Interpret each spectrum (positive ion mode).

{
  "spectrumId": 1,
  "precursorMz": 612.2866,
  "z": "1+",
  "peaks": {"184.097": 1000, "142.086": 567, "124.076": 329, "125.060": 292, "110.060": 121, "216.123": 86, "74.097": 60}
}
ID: Formula candidates: C26H46NO15+, score 0.90. Assuming C26H46NO15+: main product ions: 216.123 C10H18NO4+, 184.097 C9H14NO3+, 125.060 C7H9O2+. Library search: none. Retention time: 4.0 min.

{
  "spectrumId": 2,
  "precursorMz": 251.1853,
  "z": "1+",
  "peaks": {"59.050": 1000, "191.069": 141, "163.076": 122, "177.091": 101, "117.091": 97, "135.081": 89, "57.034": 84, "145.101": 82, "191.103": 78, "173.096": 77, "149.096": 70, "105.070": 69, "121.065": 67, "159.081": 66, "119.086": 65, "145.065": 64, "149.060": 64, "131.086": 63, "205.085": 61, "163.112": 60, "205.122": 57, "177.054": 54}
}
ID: Likely formula C12H26O5 ([M+H]+, ion C12H27O5+). Retention time: 3.6 min.
Assigned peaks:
- m/z 163.112 C11H15O+ loss of CH12O4
- m/z 149.096 C10H13O+ loss of C2H14O4
- m/z 135.081 C9H11O+ loss of C3H16O4
- m/z 131.086 C10H11+ loss of C2H16O5
- m/z 121.065 C8H9O+ loss of C4H18O4
- m/z 119.086 C9H11+ loss of C3H16O5
- m/z 117.091 C6H13O2+ loss of C6H14O3
- m/z 105.070 C8H9+ loss of C4H18O5
- m/z 59.050 C3H7O+ loss of C9H20O4
- m/z 57.034 C3H5O+ loss of C9H22O4
Candidates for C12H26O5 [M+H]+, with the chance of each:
- 0.48 Tetrapropylene glycol, CC(O)COC(C)COC(C)COC(C)CO
- 0.05 CC(O)COC(C)COCC(C)OCC(C)O
- 0.47 not listed

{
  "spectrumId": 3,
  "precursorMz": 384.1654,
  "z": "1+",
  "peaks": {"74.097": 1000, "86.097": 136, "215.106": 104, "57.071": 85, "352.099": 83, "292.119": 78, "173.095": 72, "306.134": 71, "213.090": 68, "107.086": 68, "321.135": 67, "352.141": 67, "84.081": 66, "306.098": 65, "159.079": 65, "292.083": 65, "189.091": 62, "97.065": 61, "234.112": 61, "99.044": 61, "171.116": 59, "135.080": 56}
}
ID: Ion formula probably C18H26NO8+. Retention time: 3.7 min.
Assigned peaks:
- m/z 321.135 C17H21O6+ loss of CH5NO2
- m/z 306.134 C16H20NO5+ loss of C2H6O3
- m/z 306.098 C15H16NO6+ loss of C3H10O2
- m/z 292.119 C15H18NO5+ loss of C3H8O3
- m/z 215.106 C14H15O2+ loss of C4H11NO6
- m/z 189.091 C12H13O2+ loss of C6H13NO6
- m/z 173.095 C12H13O+
- m/z 135.080 C9H11O+
- m/z 107.086 C8H11+
- m/z 99.044 C5H7O2+
- m/z 97.065 C6H9O+
- m/z 86.097 C5H12N+
- m/z 84.081 C5H10N+
- m/z 74.097 C4H12N+
- m/z 57.071 C4H9+

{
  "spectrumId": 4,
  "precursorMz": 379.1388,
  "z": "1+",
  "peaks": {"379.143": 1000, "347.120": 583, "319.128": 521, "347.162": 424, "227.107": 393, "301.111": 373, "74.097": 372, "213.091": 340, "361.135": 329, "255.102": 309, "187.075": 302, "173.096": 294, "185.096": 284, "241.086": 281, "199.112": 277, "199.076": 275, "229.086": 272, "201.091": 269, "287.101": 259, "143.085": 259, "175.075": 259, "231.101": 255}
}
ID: Ion formula probably C19H23O8+. Retention time: 3.5 min.
Assigned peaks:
- m/z 379.143 C19H23O8+ precursor
- m/z 255.102 C16H15O3+ loss of C3H8O5
- m/z 241.086 C15H13O3+ loss of C4H10O5
- m/z 231.101 C14H15O3+ loss of C5H8O5
- m/z 229.086 C14H13O3+ loss of C5H10O5
- m/z 227.107 C15H15O2+ loss of C4H8O6
- m/z 213.091 C14H13O2+ loss of C5H10O6
- m/z 201.091 C13H13O2+ loss of C6H10O6
- m/z 199.112 C14H15O+ loss of C5H8O7
- m/z 199.076 C13H11O2+ loss of C6H12O6
- m/z 187.075 C12H11O2+ loss of C7H12O6
- m/z 185.096 C13H13O+ loss of C6H10O7
- m/z 175.075 C11H11O2+
- m/z 173.096 C12H13O+

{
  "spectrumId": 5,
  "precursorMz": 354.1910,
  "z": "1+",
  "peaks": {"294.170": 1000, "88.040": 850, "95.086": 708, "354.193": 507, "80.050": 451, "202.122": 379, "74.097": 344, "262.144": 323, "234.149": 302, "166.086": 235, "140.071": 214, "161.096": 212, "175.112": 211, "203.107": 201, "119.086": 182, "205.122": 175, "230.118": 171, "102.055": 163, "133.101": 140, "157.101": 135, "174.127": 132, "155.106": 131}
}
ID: Likely formula C18H27NO6 ([M+H]+, ion C18H28NO6+). Retention time: 4.2 min.
Assigned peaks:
- m/z 354.193 C18H28NO6+ precursor
- m/z 294.170 C16H24NO4+ loss of C2H4O2
- m/z 262.144 C15H20NO3+ loss of C3H8O3
- m/z 234.149 C14H20NO2+ loss of C4H8O4
- m/z 205.122 C13H17O2+ loss of C5H11NO4
- m/z 203.107 C13H15O2+ loss of C5H13NO4
- m/z 202.122 C13H16NO+ loss of C5H12O5
- m/z 175.112 C12H15O+ loss of C6H13NO5
- m/z 174.127 C12H16N+ loss of C6H12O6
- m/z 166.086 C9H12NO2+ loss of C9H16O4
- m/z 161.096 C11H13O+ loss of C7H15NO5
- m/z 157.101 C12H13+ loss of C6H15NO6
- m/z 155.106 C9H15O2+ loss of C9H13NO4
- m/z 140.071 C7H10NO2+
- m/z 133.101 C10H13+
- m/z 119.086 C9H11+
- m/z 102.055 C4H8NO2+
- m/z 95.086 C7H11+
- m/z 88.040 C3H6NO2+
- m/z 80.050 C5H6N+
- m/z 74.097 C4H12N+

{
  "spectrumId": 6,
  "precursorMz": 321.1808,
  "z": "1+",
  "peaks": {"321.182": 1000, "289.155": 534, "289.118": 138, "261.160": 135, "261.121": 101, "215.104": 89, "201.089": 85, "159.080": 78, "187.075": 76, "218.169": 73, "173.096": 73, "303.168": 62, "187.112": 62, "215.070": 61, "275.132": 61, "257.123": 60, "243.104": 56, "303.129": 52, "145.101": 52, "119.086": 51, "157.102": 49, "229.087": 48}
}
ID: Ion formula probably C17H25N2O4+. This ion alone may not settle the call. Retention time: 3.4 min.
Assigned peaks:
- m/z 321.182 C17H25N2O4+ precursor
- m/z 289.155 C16H21N2O3+ loss of CH4O
- m/z 261.160 C15H21N2O2+ loss of C2H4O2
- m/z 229.087 C14H13O3+ loss of C3H12N2O
- m/z 187.112 C13H15O+ loss of C4H10N2O3
- m/z 187.075 C12H11O2+ loss of C5H14N2O2
- m/z 173.096 C12H13O+ loss of C5H12N2O3
- m/z 159.080 C11H11O+ loss of C6H14N2O3
- m/z 157.102 C12H13+ loss of C5H12N2O4
- m/z 145.101 C11H13+ loss of C6H12N2O4
- m/z 119.086 C9H11+

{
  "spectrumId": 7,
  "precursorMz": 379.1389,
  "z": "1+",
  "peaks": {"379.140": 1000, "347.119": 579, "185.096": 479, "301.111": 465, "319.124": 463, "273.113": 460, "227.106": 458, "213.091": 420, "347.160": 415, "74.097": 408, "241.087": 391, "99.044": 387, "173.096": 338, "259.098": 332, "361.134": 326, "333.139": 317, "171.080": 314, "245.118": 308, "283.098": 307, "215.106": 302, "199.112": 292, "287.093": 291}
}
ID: Likely formula C19H22O8 ([M+H]+, ion C19H23O8+). A better scan would help confirm this. Retention time: 3.6 min.
Assigned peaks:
- m/z 379.140 C19H23O8+ precursor
- m/z 283.098 C17H15O4+ loss of C2H8O4
- m/z 273.113 C16H17O4+ loss of C3H6O4
- m/z 245.118 C15H17O3+ loss of C4H6O5
- m/z 241.087 C15H13O3+ loss of C4H10O5
- m/z 227.106 C15H15O2+ loss of C4H8O6
- m/z 215.106 C14H15O2+ loss of C5H8O6
- m/z 213.091 C14H13O2+ loss of C5H10O6
- m/z 199.112 C14H15O+ loss of C5H8O7
- m/z 185.096 C13H13O+ loss of C6H10O7
- m/z 173.096 C12H13O+
- m/z 171.080 C12H11O+
- m/z 99.044 C5H7O2+

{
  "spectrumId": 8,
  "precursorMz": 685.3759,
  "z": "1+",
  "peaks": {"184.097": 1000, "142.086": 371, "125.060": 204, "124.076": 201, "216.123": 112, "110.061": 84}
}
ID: By mass alone: 142.086 C7H12NO2+, 125.060 C7H9O2+, 124.076 C7H10NO+, 110.061 C6H8NO+. Formula candidates: C30H57N2O15+, score 0.11. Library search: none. Retention time: 4.0 min.

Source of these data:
Source given for the study: environmental samples
Mass spectrometer: Q Exactive HF
Preparation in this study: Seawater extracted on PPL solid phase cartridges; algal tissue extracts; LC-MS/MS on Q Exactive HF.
Water position: Benthos
Material: seawater dissolved organic matter
Setting: kelp forest site 1
Extract: PPL solid phase extraction
Project: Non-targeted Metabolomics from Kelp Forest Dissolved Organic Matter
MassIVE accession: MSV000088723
